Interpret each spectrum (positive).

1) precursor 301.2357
55.054 15 C4H7+
57.070 15 C4H9+
67.054 20 C5H7+
69.070 21 C5H9+
71.085 49 C5H11+
81.069 31 C6H9+
83.085 24 C6H11+
85.064 18 C5H9O+
93.069 20 C7H9+
95.085 36 C7H11+
97.101 45 C7H13+
99.080 68 C6H11O+
107.085 27 C8H11+
109.101 47 C8H13+
119.085 18 C9H11+
121.100 22 C9H13+
123.116 36 C9H15+
125.095 45 C8H13O+
133.100 23 C10H13+
135.080 18 C9H11O+
135.116 27 C10H15+
173.131 16
181.158 15 C12H21O+
187.131 38 C10H19O3+
203.127 22 C10H19O4+
209.152 14
210.156 14
233.188 15 C16H25O+
234.156 15
241.157 15
245.265 14
251.197 47
269.147 14
269.173 15
269.200 17
284.192 100
-> Likely formula C17H32O4 ([M+H]+, ion C17H33O4+). Eluted at 576 s.

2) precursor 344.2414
57.070 18 C4H9+
69.070 20 C5H9+
81.069 33 C6H9+
83.085 23 C6H11+
89.059 14
93.069 17 C7H9+
95.085 43 C7H11+
97.101 19 C7H13+
101.059 13 C5H9O2+
107.085 38 C8H11+
109.101 55 C8H13+
111.080 13 C7H11O+
119.085 23 C9H11+
121.100 38 C9H13+
123.116 18 C9H15+
127.111 14 C8H15O+
133.100 19 C10H13+
135.116 22 C10H15+
137.095 16 C9H13O+
149.095 30 C10H13O+
155.105 16 C9H15O2+
165.090 93 C10H13O2+
179.106 30 C11H15O2+
193.085 100
199.147 31 C15H19+
217.158 19 C15H21O+
225.111 48
227.142 18 C16H19O+
235.168 16 C15H23O2+
245.152 56 C16H21O2+
249.183 33 C16H25O2+
259.168 23 C17H23O2+
263.163 35 C16H23O3+
277.178 49 C17H25O3+
295.189 48 C17H27O4+
295.225 35
-> Ion formula C18H34NO5+; adduct and structure open. This scan alone may not settle the call. Eluted at 578 s.

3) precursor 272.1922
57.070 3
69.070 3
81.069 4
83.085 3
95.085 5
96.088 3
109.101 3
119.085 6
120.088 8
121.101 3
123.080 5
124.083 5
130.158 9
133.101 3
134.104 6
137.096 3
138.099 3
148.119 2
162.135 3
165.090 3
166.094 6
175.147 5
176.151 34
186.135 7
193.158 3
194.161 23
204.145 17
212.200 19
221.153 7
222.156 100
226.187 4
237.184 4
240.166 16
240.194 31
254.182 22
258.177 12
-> Ion formula C15H27O4+; adduct and structure open. The selected precursor is its M+1 isotope peak. Eluted at 550 s.

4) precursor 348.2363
67.054 3
69.070 8 C5H9+
81.069 7 C6H9+
83.085 9 C6H11+
87.044 6 C4H7O2+
93.069 6 C7H9+
95.085 5 C7H11+
97.064 4 C6H9O+
97.101 4 C7H13+
101.023 3
107.085 7 C8H11+
109.101 5 C8H13+
111.080 6 C7H11O+
115.038 100 C5H7O3+
121.101 4
125.059 3
125.095 4 C8H13O+
133.049 4 C5H9O4+
133.100 3
143.069 4
149.132 35 C11H17+
157.122 3
167.142 37 C11H19O+
175.095 5 C8H15O4+
179.142 3
195.173 3
199.168 35 C12H23O2+
235.168 4 C15H23O2+
245.174 19 C13H25O4+
267.136 4
267.187 5
283.189 3
284.193 3
285.196 10
299.162 3
317.197 5
-> Likely formula C17H30O6 ([M+NH4]+, ion C17H34NO6+). Eluted at 595 s.

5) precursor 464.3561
55.054 2
57.070 4
59.049 3
69.033 3
69.070 6 C5H9+
81.069 3
83.085 14 C6H11+
87.044 2
89.059 41
93.069 8 C7H9+
95.085 9 C7H11+
107.070 4
107.085 16 C8H11+
109.100 8 C8H13+
113.059 8 C6H9O2+
115.038 3
119.085 3
121.100 15 C9H13+
123.116 3
125.095 6 C8H13O+
133.085 24
135.116 67 C10H15+
149.132 7 C11H17+
151.096 5 C6H15O4+
153.127 4 C10H17O+
167.142 2
177.111 6
191.178 27 C14H23+
195.122 100 C8H19O5+
209.189 5 C14H25O+
239.147 6 C10H23O6+
253.215 3
330.104 5
331.112 6
373.158 4
421.158 4
-> Likely formula C24H46O7 ([M+NH4]+, ion C24H50NO7+). Eluted at 559 s.

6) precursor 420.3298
55.054 3
57.070 6 C4H9+
59.049 4
69.070 7 C5H9+
79.054 2
81.070 2
83.085 17 C6H11+
85.101 2
87.043 3
89.059 33
93.069 10 C7H9+
95.085 11 C7H11+
97.064 2
97.100 2
107.085 21 C8H11+
109.101 10 C8H13+
111.080 2
119.085 5 C9H11+
121.100 21 C9H13+
123.116 3
125.096 6 C8H13O+
129.090 2
133.085 13
135.116 100 C10H15+
137.096 2
137.132 3
149.132 11 C11H17+
151.096 52 C6H15O4+
153.126 7 C10H17O+
167.141 2
169.121 3
191.178 47 C14H23+
195.122 10 C8H19O5+
197.153 3
209.189 10 C14H25O+
253.215 9
-> Likely formula C22H42O6 ([M+NH4]+, ion C22H46NO6+). Eluted at 557 s.

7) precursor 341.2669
67.054 2
69.070 3
79.054 2
81.069 7 C6H9+
83.085 4 C6H11+
89.059 100
93.069 4 C7H9+
95.049 3
95.085 7 C7H11+
97.064 2
107.085 8 C8H11+
109.064 4 C7H9O+
109.101 6 C8H13+
111.080 3
119.085 3
121.064 3
121.101 7 C9H13+
123.080 3
123.116 3
125.095 3
133.085 62
135.116 15 C10H15+
137.095 2
149.095 9 C10H13O+
149.132 3
153.127 3
161.095 2
191.179 5 C14H23+
209.189 11 C14H25O+
263.199 4
267.137 7
273.183 3
277.143 2
281.152 3
291.194 6
326.152 2
-> Likely formula C20H36O4 ([M+H]+, ion C20H37O4+). Eluted at 554 s.

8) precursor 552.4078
55.054 4
57.070 5 C4H9+
69.070 7 C5H9+
79.054 4 C6H7+
81.069 6 C6H9+
83.049 3
83.085 15 C6H11+
89.059 52 C4H9O2+
93.069 16 C7H9+
95.049 4
95.085 10 C7H11+
97.064 3
97.101 4
105.070 4
107.085 29 C8H11+
109.064 5 C7H9O+
109.101 11 C8H13+
119.085 7 C9H11+
121.101 27 C9H13+
123.080 4
123.116 4
125.095 5 C8H13O+
133.085 35 C6H13O3+
135.116 100 C10H15+
139.075 3
147.116 3
149.132 12 C11H17+
151.096 13 C6H15O4+
163.111 4
177.112 8 C8H17O4+
191.179 48 C14H23+
195.122 48 C8H19O5+
209.189 3
239.148 24 C10H23O6+
283.174 14 C12H27O7+
327.198 5
-> Best ion formula, uncertain: C28H58NO9+. Eluted at 558 s.

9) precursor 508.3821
55.054 3
57.070 5 C4H9+
67.054 2
69.070 6 C5H9+
79.054 2
81.069 4
83.085 15 C6H11+
89.059 45 C4H9O2+
91.054 2
93.069 14 C7H9+
95.085 11 C7H11+
97.064 3
97.101 3
104.106 2
105.070 3
107.085 24 C8H11+
109.064 2
109.101 10 C8H13+
111.080 2
119.085 4 C9H11+
121.101 23 C9H13+
123.116 4
125.095 2
133.085 24 C6H13O3+
135.116 100 C10H15+
137.132 1
147.116 1
149.132 12 C11H17+
151.096 23 C6H15O4+
153.126 4 C10H17O+
177.111 6 C8H17O4+
191.178 49 C14H23+
195.122 45 C8H19O5+
209.189 4 C14H25O+
239.147 1
283.174 17 C12H27O7+
-> Likely formula C26H50O8 ([M+NH4]+, ion C26H54NO8+). Eluted at 554 s.

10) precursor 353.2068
57.070 5 C4H9+
69.070 4 C5H9+
79.054 4 C6H7+
81.069 6 C6H9+
83.085 4 C6H11+
85.064 4 C5H9O+
85.101 28 C6H13+
93.069 4 C7H9+
95.085 10 C7H11+
97.064 5 C6H9O+
105.069 5 C8H9+
107.085 6 C8H11+
109.064 5 C7H9O+
109.100 7 C8H13+
113.095 4 C7H13O+
119.085 8 C9H11+
121.100 10 C9H13+
123.080 4 C8H11O+
125.095 4 C8H13O+
131.085 4 C10H11+
133.100 5 C10H13+
137.096 5 C9H13O+
145.101 6 C11H13+
149.096 5 C10H13O+
159.116 6 C12H15+
161.132 6 C12H17+
163.111 4 C11H15O+
173.132 6 C13H17+
187.111 4
187.147 4 C14H19+
243.136 4
261.185 4
275.164 4
303.194 4
317.247 4
353.207 100 C18H34KO4+ precursor
-> Likely formula C18H34O4 ([M+K]+, ion C18H34KO4+). This ion alone may not settle the call. Eluted at 550 s.

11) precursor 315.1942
67.054 3
69.070 4
71.049 2
81.069 5 C6H9+
83.049 4
93.069 5 C7H9+
95.085 7 C7H11+
97.064 7 C6H9O+
107.085 4
109.101 5 C8H13+
113.059 9 C6H9O2+
119.085 2
121.100 11 C9H13+
125.059 9 C7H9O2+
131.085 4
135.080 3
135.116 3
137.095 3
139.075 2
149.095 4
153.090 2
163.147 7 C12H19+
181.158 52 C12H21O+
187.111 14 C13H15O+
187.147 6 C14H19+
195.173 5 C13H23O+
197.132 3
205.158 5 C14H21O+
215.142 5 C15H19O+
223.168 14 C14H23O2+
233.152 7 C15H21O2+
251.163 35 C15H23O3+
255.194 6
269.173 100
283.190 3
315.194 12 C20H27O3+ precursor
-> Ion formula C20H27O3+; adduct and structure open. Eluted at 577 s.

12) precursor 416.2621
69.033 1
83.049 1
91.054 2
93.069 1
95.049 2
95.085 2
107.049 5 C7H7O+
107.085 2
109.101 2
111.044 2
119.085 100 C9H11+
120.088 57
121.101 2
133.064 2
133.101 1
135.080 4
136.083 2
139.111 1
153.054 2
161.095 2
167.069 10 C9H11O3+
189.090 1
217.142 3
219.137 3
251.162 3
271.168 2
275.163 5
289.178 2
299.162 1
307.189 1
317.173 28 C19H25O4+
335.183 2
349.199 16 C20H29O5+
367.209 1
381.227 2
-> Likely formula C21H34O7 ([M+NH4]+, ion C21H38NO7+). This scan alone may not settle the call. Eluted at 542 s.

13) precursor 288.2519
57.070 4 C4H9+
70.065 8 C4H8N+
71.085 3
81.069 2
83.085 1
85.101 2
88.075 54 C4H10NO+
95.085 3
106.086 100 C4H12NO2+
109.101 2
119.085 2
121.101 1
133.100 1
137.096 1
151.075 1
151.147 1
161.131 2
175.147 9 C13H19+
185.131 2
193.158 11 C13H21O+
203.142 5
221.152 37
225.184 3
227.199 19 C14H27O2+
235.168 2
239.163 3
253.178 22
257.173 6
270.243 3
270.275 3
271.189 4
288.252 15 C16H34NO3+ precursor
-> [M+H]+ of C16H33NO3; a weak lead is Lauryl diethanolamide, CCCCCCCCCCCC(=O)N(CCO)CCO or something close to it. Eluted at 554 s.
Chance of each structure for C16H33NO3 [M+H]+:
  Lauryl diethanolamide, CCCCCCCCCCCC(=O)N(CCO)CCO (0.61)
  none of these (0.39)

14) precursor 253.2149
57.070 24 C4H9+
69.070 21 C5H9+
81.069 20 C6H9+
83.085 21 C6H11+
85.064 23 C5H9O+
85.101 10 C6H13+
87.044 12 C4H7O2+
93.069 12 C7H9+
95.085 26 C7H11+
97.101 10 C7H13+
107.085 20 C8H11+
109.101 23 C8H13+
113.059 13 C6H9O2+
119.085 16 C9H11+
121.101 18 C9H13+
123.080 12 C8H11O+
125.095 15 C8H13O+
127.075 21 C7H11O2+
133.101 16 C10H13+
135.116 42 C10H15+
137.095 14 C9H13O+
141.090 91 C8H13O2+
153.126 26 C10H17O+
161.132 13
169.121 14 C10H17O2+
175.147 21 C13H19+
179.142 19 C12H19O+
191.178 20 C14H23+
193.158 31 C13H21O+
197.153 39 C12H21O2+
203.142 20
209.189 39 C14H25O+
221.152 100
225.184 16 C14H25O2+
235.168 14
253.215 74 C16H29O2+ precursor
-> Ion formula C16H29O2+; adduct and structure open. Eluted at 555 s.

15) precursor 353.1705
67.054 19 C5H7+
69.070 25 C5H9+
81.069 45 C6H9+
83.085 19 C6H11+
93.069 28 C7H9+
95.085 41 C7H11+
107.085 31 C8H11+
109.101 38 C8H13+
119.085 28 C9H11+
121.101 34 C9H13+
123.080 24 C8H11O+
123.116 21 C9H15+
133.101 32 C10H13+
135.116 23 C10H15+
137.095 20 C9H13O+
145.101 25 C11H13+
147.116 17 C11H15+
149.096 19 C10H13O+
159.116 30 C12H15+
161.096 17 C11H13O+
187.111 17 C13H15O+
219.136 17 C14H19O2+
225.162 21
243.137 18
243.173 32 C17H23O+
247.168 21 C16H23O2+
253.158 17
261.184 21 C17H25O2+
271.168 40
275.199 35
285.184 17
289.179 100
293.210 32
303.194 37
321.203 50
353.172 39 C17H30KO5+ precursor
-> Likely formula C17H30O5 ([M+K]+, ion C17H30KO5+). This ion alone may not settle the call. Eluted at 566 s.

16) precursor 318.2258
71.049 9 C4H7O+
81.069 14 C6H9+
85.064 36 C5H9O+
95.085 18 C7H11+
97.101 9 C7H13+
99.080 12 C6H11O+
101.059 16 C5H9O2+
107.085 13 C8H11+
109.100 14 C8H13+
113.059 31 C6H9O2+
121.101 13 C9H13+
123.116 16 C9H15+
125.095 10 C8H13O+
133.100 12 C10H13+
135.080 10 C9H11O+
149.132 13 C11H17+
153.090 10 C9H13O2+
160.075 26 C10H10NO+
167.142 15 C11H19O+
173.131 35 C13H17+
187.132 22 C10H19O3+
191.142 38 C13H19O+
195.137 17
201.127 12 C14H17O+
209.152 25 C13H21O2+
219.137 40 C14H19O2+
223.168 47 C14H23O2+
237.147 70 C14H21O3+
241.121 11
241.179 10 C14H25O3+
251.163 10 C15H23O3+
255.157 62 C14H23O4+
258.184 9
269.173 66 C15H25O4+
286.179 100
300.202 9
-> Ion formula C16H32NO5+; adduct and structure open. Eluted at 549 s.

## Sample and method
Source given for the study: environmental samples
Preparation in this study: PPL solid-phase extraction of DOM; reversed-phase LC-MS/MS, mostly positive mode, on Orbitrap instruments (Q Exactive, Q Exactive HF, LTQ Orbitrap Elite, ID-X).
Method: laboratory 30
Material: algae extract 15% in marine DOM
Extract: PPL solid-phase extraction
Dataset: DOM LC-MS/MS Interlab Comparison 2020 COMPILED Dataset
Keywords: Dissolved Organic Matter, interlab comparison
